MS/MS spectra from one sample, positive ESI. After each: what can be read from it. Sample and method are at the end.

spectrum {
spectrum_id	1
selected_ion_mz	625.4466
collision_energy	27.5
625.4467	1.00 = C39H61O6+ precursor
67.0551	0.59 = C5H7+
81.0706	0.50 = C6H9+
607.4364	0.43 = C39H59O5+ (H2O lost)
91.0549	0.42 = C7H7+
105.0704	0.42 = C8H9+
79.0550	0.38 = C6H7+
93.0705	0.37 = C7H9+
55.0552	0.32 = C4H7+
95.0862	0.31 = C7H11+
131.0858	0.29 = C10H11+
119.0859	0.29 = C9H11+
133.1014	0.25 = C10H13+
143.0858	0.24 = C11H11+
107.0861	0.24 = C8H11+
145.1015	0.23 = C11H13+
69.0707	0.22 = C5H9+
169.1015	0.22 = C13H13+
}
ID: Best ion formula, uncertain: C39H61O6+.

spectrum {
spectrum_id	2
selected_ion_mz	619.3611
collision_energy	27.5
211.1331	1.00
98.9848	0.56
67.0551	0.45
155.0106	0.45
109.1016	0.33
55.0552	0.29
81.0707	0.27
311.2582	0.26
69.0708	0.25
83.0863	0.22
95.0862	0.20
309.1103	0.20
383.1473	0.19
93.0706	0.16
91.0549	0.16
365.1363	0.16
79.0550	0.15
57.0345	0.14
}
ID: Candidate ion formulas, none certain: C31H56O10P+ 0.31. Small ions: 109.1016 C8H13+, 95.0862 C7H11+, 93.0706 C7H9+, 91.0549 C7H7+, 79.0550 C6H7+. Possible markers: 91.0549 (benzyl or tropylium).

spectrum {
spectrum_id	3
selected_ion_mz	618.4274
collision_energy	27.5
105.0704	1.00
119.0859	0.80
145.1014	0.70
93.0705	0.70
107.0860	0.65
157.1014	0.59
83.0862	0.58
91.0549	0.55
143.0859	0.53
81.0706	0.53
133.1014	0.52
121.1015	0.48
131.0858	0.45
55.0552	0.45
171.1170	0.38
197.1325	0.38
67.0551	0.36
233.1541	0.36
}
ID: Candidate ion formulas, none certain: C38H56N3O4+ 0.15. Small ions: 171.1170 C13H15+, 157.1014 C12H13+, 145.1014 C11H13+, 143.0859 C11H11+, 133.1014 C10H13+, 131.0858 C10H11+, 121.1015 C9H13+, 119.0859 C9H11+, 107.0860 C8H11+, 105.0704 C8H9+, 93.0705 C7H9+, 91.0549 C7H7+, 83.0862 C6H11+, 81.0706 C6H9+. Possible markers: 91.0549 (benzyl or tropylium).

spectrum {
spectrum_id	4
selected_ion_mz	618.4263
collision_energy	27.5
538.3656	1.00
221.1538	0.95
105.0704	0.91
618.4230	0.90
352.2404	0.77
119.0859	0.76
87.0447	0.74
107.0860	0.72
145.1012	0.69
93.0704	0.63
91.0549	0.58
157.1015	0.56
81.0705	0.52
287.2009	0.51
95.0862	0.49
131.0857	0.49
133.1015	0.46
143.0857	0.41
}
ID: Candidate ion formulas, none certain: C38H56N3O4+ 0.48. Small ions: 157.1015 C12H13+, 145.1012 C11H13+, 143.0857 C11H11+, 133.1015 C10H13+, 131.0857 C10H11+, 119.0859 C9H11+, 107.0860 C8H11+, 105.0704 C8H9+, 95.0862 C7H11+, 93.0704 C7H9+, 91.0549 C7H7+, 87.0447 C4H7O2+, 81.0705 C6H9+. Possible markers: 91.0549 (benzyl or tropylium).

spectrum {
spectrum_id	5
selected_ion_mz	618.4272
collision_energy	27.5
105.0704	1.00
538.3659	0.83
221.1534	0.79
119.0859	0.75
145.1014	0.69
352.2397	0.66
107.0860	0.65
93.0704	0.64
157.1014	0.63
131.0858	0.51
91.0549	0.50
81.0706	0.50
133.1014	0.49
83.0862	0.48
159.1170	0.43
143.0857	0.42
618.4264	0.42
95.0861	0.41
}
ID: Candidate ion formulas, none certain: C38H56N3O4+ 0.30. Small ions: 159.1170 C12H15+, 157.1014 C12H13+, 145.1014 C11H13+, 143.0857 C11H11+, 133.1014 C10H13+, 131.0858 C10H11+, 119.0859 C9H11+, 107.0860 C8H11+, 105.0704 C8H9+, 95.0861 C7H11+, 93.0704 C7H9+, 91.0549 C7H7+, 83.0862 C6H11+, 81.0706 C6H9+. Possible markers: 91.0549 (benzyl or tropylium).

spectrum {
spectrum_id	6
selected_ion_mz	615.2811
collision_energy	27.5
615.2817	1.00 = C34H39N4O7+ precursor
539.2422	0.97 = C32H33N3O5+•
583.2548	0.56
555.2605	0.19 = C32H35N4O5+ (C2H4O2 lost)
523.2339	0.17 = C31H31N4O4+ (C3H8O3 lost)
423.2190	0.11
494.2307	0.09 = C27H32N3O6+
496.2447	0.09 = C27H34N3O6+
510.2025	0.09 = C30H28N3O5+
479.2514	0.09
467.2056	0.09
495.2422	0.07
89.0604	0.06
461.2342	0.06
409.2028	0.06
497.2559	0.05
421.2035	0.05
451.2528	0.05
}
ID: Best ion formula, uncertain: C34H39N4O7+.

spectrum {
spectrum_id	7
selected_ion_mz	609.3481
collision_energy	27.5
81.0705	1.00 = C6H9+
69.0707	0.79 = C5H9+
307.2630	0.72
95.0861	0.60 = C7H11+
93.0705	0.57 = C7H9+
83.0499	0.55 = C5H7O+
107.0861	0.47 = C8H11+
289.2527	0.46 = C20H33O+
151.1118	0.33 = C10H15O+
361.0915	0.32
105.0703	0.32 = C8H9+
55.0551	0.31 = C4H7+
109.1016	0.31 = C8H13+
79.0550	0.26 = C6H7+
123.1171	0.26 = C9H15+
121.1015	0.26 = C9H13+
67.0549	0.25 = C5H7+
133.1013	0.24 = C10H13+
}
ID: C29H53O13+; most likely C29H52O13 as [M+H]+. No structure assigned.

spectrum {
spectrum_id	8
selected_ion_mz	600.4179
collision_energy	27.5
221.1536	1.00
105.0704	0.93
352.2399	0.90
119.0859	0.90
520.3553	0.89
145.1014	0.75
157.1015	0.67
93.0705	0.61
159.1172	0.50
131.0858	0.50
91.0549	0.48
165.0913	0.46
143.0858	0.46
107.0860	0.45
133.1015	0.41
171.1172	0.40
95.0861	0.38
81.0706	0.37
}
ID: Candidate ion formulas, none certain: C36H59NO4P+ 0.21. Small ions: 171.1172 C13H15+, 159.1172 C12H15+, 157.1015 C12H13+, 145.1014 C11H13+, 143.0858 C11H11+, 133.1015 C10H13+, 131.0858 C10H11+, 119.0859 C9H11+, 107.0860 C8H11+, 105.0704 C8H9+, 95.0861 C7H11+, 93.0705 C7H9+, 91.0549 C7H7+. Possible markers: 91.0549 (benzyl or tropylium).

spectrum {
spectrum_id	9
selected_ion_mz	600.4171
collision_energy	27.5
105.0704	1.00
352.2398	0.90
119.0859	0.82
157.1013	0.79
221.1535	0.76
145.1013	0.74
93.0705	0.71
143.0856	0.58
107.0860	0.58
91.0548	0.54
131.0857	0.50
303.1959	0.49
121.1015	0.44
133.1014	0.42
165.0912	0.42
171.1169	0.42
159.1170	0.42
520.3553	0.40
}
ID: Small ions: 171.1169 C13H15+, 159.1170 C12H15+, 157.1013 C12H13+, 145.1013 C11H13+, 143.0856 C11H11+, 133.1014 C10H13+, 131.0857 C10H11+, 121.1015 C9H13+, 119.0859 C9H11+, 107.0860 C8H11+, 105.0704 C8H9+, 93.0705 C7H9+, 91.0548 C7H7+. Possible markers: 91.0548 (benzyl or tropylium).

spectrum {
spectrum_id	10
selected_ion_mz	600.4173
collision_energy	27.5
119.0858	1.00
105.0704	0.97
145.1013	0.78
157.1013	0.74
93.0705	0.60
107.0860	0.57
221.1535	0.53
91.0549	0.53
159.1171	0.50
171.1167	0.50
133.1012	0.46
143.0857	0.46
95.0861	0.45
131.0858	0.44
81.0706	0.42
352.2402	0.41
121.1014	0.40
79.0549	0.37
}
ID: Small ions: 159.1171 C12H15+, 157.1013 C12H13+, 145.1013 C11H13+, 143.0857 C11H11+, 133.1012 C10H13+, 131.0858 C10H11+, 121.1014 C9H13+, 119.0858 C9H11+, 107.0860 C8H11+, 105.0704 C8H9+, 95.0861 C7H11+, 93.0705 C7H9+, 91.0549 C7H7+, 81.0706 C6H9+, 79.0549 C6H7+. Possible markers: 91.0549 (benzyl or tropylium).

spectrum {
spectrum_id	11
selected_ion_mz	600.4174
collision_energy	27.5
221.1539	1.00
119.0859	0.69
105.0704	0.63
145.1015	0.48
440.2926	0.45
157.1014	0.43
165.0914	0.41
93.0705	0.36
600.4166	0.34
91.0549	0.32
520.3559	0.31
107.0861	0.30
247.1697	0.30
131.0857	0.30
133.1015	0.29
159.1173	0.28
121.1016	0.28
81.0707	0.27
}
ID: Candidate ion formulas, none certain: C36H59NO4P+ 0.12. Small ions: 159.1173 C12H15+, 157.1014 C12H13+, 145.1015 C11H13+, 133.1015 C10H13+, 131.0857 C10H11+, 121.1016 C9H13+, 119.0859 C9H11+, 107.0861 C8H11+, 105.0704 C8H9+, 93.0705 C7H9+, 91.0549 C7H7+. Possible markers: 91.0549 (benzyl or tropylium).

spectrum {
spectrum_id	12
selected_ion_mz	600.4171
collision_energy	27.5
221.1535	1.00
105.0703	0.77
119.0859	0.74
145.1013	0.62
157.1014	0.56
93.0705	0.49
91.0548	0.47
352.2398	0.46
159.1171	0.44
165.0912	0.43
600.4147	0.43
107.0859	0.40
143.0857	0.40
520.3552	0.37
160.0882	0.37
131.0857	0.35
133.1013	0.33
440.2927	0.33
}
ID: Small ions: 159.1171 C12H15+, 157.1014 C12H13+, 145.1013 C11H13+, 143.0857 C11H11+, 133.1013 C10H13+, 131.0857 C10H11+, 119.0859 C9H11+, 107.0859 C8H11+, 105.0703 C8H9+, 93.0705 C7H9+, 91.0548 C7H7+. Possible markers: 91.0548 (benzyl or tropylium).

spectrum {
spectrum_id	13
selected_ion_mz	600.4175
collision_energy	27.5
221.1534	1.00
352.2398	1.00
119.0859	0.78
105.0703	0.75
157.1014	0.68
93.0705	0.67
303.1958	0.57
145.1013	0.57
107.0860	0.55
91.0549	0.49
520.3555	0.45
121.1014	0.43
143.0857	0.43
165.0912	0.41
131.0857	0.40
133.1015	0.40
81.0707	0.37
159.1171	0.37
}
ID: Small ions: 159.1171 C12H15+, 157.1014 C12H13+, 145.1013 C11H13+, 143.0857 C11H11+, 133.1015 C10H13+, 131.0857 C10H11+, 121.1014 C9H13+, 119.0859 C9H11+, 107.0860 C8H11+, 105.0703 C8H9+, 93.0705 C7H9+, 91.0549 C7H7+. Possible markers: 91.0549 (benzyl or tropylium).

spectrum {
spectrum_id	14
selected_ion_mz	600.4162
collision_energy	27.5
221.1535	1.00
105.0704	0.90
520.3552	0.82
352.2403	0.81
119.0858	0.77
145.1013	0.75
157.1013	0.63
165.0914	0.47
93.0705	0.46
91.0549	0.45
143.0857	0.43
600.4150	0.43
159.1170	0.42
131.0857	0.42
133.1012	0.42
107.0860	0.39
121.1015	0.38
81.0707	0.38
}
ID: Small ions: 159.1170 C12H15+, 157.1013 C12H13+, 145.1013 C11H13+, 143.0857 C11H11+, 133.1012 C10H13+, 131.0857 C10H11+, 121.1015 C9H13+, 119.0858 C9H11+, 107.0860 C8H11+, 105.0704 C8H9+, 93.0705 C7H9+, 91.0549 C7H7+. Possible markers: 91.0549 (benzyl or tropylium).

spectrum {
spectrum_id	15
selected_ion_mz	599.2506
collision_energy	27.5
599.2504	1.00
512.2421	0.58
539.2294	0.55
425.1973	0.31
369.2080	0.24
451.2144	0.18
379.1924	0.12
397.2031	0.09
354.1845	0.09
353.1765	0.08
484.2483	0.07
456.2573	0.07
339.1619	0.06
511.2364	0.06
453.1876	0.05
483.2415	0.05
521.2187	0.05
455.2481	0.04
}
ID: Candidate ion formulas, none certain: C33H35N4O7+ 0.59. The first would be C33H34N4O7 as [M+H]+. If C33H35N4O7+: assigned ions: 539.2294 C31H31N4O5+, 521.2187 C31H29N4O4+, 511.2364 C30H31N4O4+, 483.2415 C29H31N4O3+, 451.2144 C28H27N4O2+, 339.1619 C22H19N4+.

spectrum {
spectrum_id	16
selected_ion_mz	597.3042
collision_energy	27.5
337.2739	1.00 = C21H37O3+
98.9847	0.46 = H4O4P+
81.0706	0.44 = C6H9+
67.0551	0.42 = C5H7+
95.0861	0.33 = C7H11+
155.0105	0.25 = C3H8O5P+
69.0707	0.19 = C5H9+
93.0705	0.18 = C7H9+
79.0549	0.14 = C6H7+
55.0552	0.13 = C4H7+
109.1016	0.12 = C8H13+
91.0549	0.11 = C7H7+
297.1231	0.11
107.0861	0.11 = C8H11+
105.0705	0.09 = C8H9+
119.0861	0.09 = C9H11+
263.2372	0.09 = C18H31O+
121.1015	0.08 = C9H13+
}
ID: A weak lead: LPI 18:2, C27H49O12P, [M+H]+.

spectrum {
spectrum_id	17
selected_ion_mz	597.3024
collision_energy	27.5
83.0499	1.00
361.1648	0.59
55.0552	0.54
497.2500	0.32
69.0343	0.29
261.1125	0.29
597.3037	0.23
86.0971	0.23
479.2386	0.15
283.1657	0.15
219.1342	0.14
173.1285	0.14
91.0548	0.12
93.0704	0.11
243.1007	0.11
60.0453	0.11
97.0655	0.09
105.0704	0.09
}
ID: Small ions: 173.1285 C8H17N2O2+, 105.0704 C8H9+, 97.0655 C6H9O+, 93.0704 C7H9+, 91.0548 C7H7+, 86.0971 C5H12N+, 83.0499 C5H7O+. Possible markers: 86.0971 (leucine or isoleucine immonium).

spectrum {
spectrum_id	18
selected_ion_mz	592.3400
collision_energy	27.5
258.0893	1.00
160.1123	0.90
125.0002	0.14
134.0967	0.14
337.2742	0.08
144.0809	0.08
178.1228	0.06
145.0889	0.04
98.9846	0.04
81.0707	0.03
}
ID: Candidate ion formulas, none certain: C32H51NO7P+ 0.34. Small ions: 160.1123 C11H14N+, 144.0809 C10H10N+, 134.0967 C9H12N+.

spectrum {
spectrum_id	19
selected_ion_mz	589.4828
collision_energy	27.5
313.2736	1.00
259.2057	0.93 = C18H27O+
105.0703	0.59 = C8H9+
91.0548	0.58 = C7H7+
81.0706	0.57 = C6H9+
119.0858	0.55 = C9H11+
95.0861	0.54 = C7H11+
67.0551	0.51 = C5H7+
93.0704	0.50 = C7H9+
57.0708	0.50 = C4H9+
333.2422	0.46
147.1169	0.45 = C11H15+
79.0549	0.43 = C6H7+
241.1952	0.43 = C18H25+
133.1013	0.38 = C10H13+
71.0863	0.36 = C5H11+
161.1326	0.36 = C12H17+
107.0860	0.27 = C8H11+
}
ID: Composition C37H65O5+; not identified further.

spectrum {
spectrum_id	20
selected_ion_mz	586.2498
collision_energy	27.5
209.0811	1.00 = C11H13O4+
149.0600	0.46 = C9H9O2+
106.0419	0.29 = C7H6O+•
121.0651	0.27 = C8H9O+
177.0549	0.24 = C10H9O3+
181.0858	0.20 = C10H13O3+
161.0597	0.16 = C10H9O2+
153.0912	0.13 = C9H13O2+
91.0550	0.12 = C7H7+
193.0862	0.12 = C11H13O3+
93.0341	0.10 = C6H5O+
191.0702	0.10 = C11H11O3+
105.0701	0.08 = C8H9+
125.0600	0.08 = C7H9O2+
133.0649	0.07 = C9H9O+
137.0594	0.05 = C8H9O2+
103.0546	0.05 = C8H7+
134.0366	0.05
}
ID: Tentatively Citrusin B, COc1cc(C(O)C(CO)Oc2c(OC)cc(C=CCO)cc2OC)ccc1OC1OC(CO)C(O)C(O)C1O or a related isomer (C27H36O13, [M+NH4]+).
Chance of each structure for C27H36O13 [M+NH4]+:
- Citrusin B, COc1cc(C(O)C(CO)Oc2c(OC)cc(C=CCO)cc2OC)ccc1OC1OC(CO)C(O)C(O)C1O: 29%
- Guaiacylglycerol beta-sinapyl ether 7-O-glucoside, COc1cc(C(OC2OC(CO)C(O)C(O)C2O)C(CO)Oc2c(OC)cc(C=CCO)cc2OC)ccc1O: 11%
- COc1cc(C(O)C(CO)Oc2c(OC)cc(C=CCOC3OC(CO)C(O)C(O)C3O)cc2OC)ccc1O: 3%
- none of these: 57%

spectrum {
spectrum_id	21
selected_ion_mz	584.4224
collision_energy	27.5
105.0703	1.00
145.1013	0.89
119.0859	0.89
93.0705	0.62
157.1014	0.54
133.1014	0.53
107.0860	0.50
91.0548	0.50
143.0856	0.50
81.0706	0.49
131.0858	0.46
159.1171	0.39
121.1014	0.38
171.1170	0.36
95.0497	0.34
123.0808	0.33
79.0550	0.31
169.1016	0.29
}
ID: Small ions: 171.1170 C13H15+, 169.1016 C13H13+, 159.1171 C12H15+, 157.1014 C12H13+, 145.1013 C11H13+, 143.0856 C11H11+, 133.1014 C10H13+, 131.0858 C10H11+, 123.0808 C8H11O+, 121.1014 C9H13+, 119.0859 C9H11+, 107.0860 C8H11+, 105.0703 C8H9+, 95.0497 C6H7O+, 93.0705 C7H9+, 91.0548 C7H7+, 81.0706 C6H9+. Possible markers: 91.0548 (benzyl or tropylium).

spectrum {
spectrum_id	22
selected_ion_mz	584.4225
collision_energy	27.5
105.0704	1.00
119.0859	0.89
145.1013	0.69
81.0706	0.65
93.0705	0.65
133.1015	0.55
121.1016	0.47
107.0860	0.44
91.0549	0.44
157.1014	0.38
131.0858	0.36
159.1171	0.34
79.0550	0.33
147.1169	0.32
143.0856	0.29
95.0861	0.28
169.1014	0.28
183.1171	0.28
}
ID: Small ions: 169.1014 C13H13+, 159.1171 C12H15+, 157.1014 C12H13+, 147.1169 C11H15+, 145.1013 C11H13+, 143.0856 C11H11+, 133.1015 C10H13+, 131.0858 C10H11+, 121.1016 C9H13+, 119.0859 C9H11+, 107.0860 C8H11+, 105.0704 C8H9+, 95.0861 C7H11+, 93.0705 C7H9+, 91.0549 C7H7+, 81.0706 C6H9+, 79.0550 C6H7+. Possible markers: 91.0549 (benzyl or tropylium).

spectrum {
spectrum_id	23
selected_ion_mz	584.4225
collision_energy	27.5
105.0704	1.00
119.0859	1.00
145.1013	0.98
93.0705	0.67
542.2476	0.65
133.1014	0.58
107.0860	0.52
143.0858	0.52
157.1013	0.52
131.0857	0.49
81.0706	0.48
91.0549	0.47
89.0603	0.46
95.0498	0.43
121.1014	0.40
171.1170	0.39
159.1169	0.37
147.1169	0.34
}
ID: Small ions: 171.1170 C13H15+, 159.1169 C12H15+, 157.1013 C12H13+, 147.1169 C11H15+, 145.1013 C11H13+, 143.0858 C11H11+, 133.1014 C10H13+, 131.0857 C10H11+, 121.1014 C9H13+, 119.0859 C9H11+, 107.0860 C8H11+, 105.0704 C8H9+, 95.0498 C6H7O+, 93.0705 C7H9+, 91.0549 C7H7+, 89.0603 C4H9O2+, 81.0706 C6H9+. Possible markers: 91.0549 (benzyl or tropylium), 89.0603 (polyethylene glycol unit).

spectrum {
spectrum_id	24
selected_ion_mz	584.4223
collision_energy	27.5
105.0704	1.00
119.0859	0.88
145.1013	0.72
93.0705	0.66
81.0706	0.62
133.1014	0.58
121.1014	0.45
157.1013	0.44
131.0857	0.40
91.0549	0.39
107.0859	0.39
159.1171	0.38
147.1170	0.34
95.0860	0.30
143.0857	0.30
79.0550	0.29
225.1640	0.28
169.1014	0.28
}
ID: Small ions: 169.1014 C13H13+, 159.1171 C12H15+, 157.1013 C12H13+, 147.1170 C11H15+, 145.1013 C11H13+, 143.0857 C11H11+, 133.1014 C10H13+, 131.0857 C10H11+, 121.1014 C9H13+, 119.0859 C9H11+, 107.0859 C8H11+, 105.0704 C8H9+, 95.0860 C7H11+, 93.0705 C7H9+, 91.0549 C7H7+, 81.0706 C6H9+. Possible markers: 91.0549 (benzyl or tropylium).

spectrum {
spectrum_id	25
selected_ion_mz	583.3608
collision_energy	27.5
583.3597	1.00 = C33H52NaO7+ precursor
249.1099	0.35 = C12H18NaO4+
67.0551	0.09 = C5H7+
81.0705	0.08 = C6H9+
95.0862	0.08 = C7H11+
555.2590	0.08
93.0704	0.06 = C7H9+
79.0550	0.05 = C6H7+
119.0859	0.04 = C9H11+
105.0703	0.04 = C8H9+
107.0861	0.04 = C8H11+
305.1358	0.04
91.0549	0.04 = C7H7+
121.1014	0.03 = C9H13+
55.0551	0.03 = C4H7+
133.1012	0.03 = C10H13+
145.1012	0.03 = C11H13+
69.0708	0.03 = C5H9+
}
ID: C33H52NaO7+; most likely C33H52O7 as [M+Na]+. No structure assigned.

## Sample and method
Source given for the study: Helianthus annuus
Mass spectrometer: Q Exactive
Dataset: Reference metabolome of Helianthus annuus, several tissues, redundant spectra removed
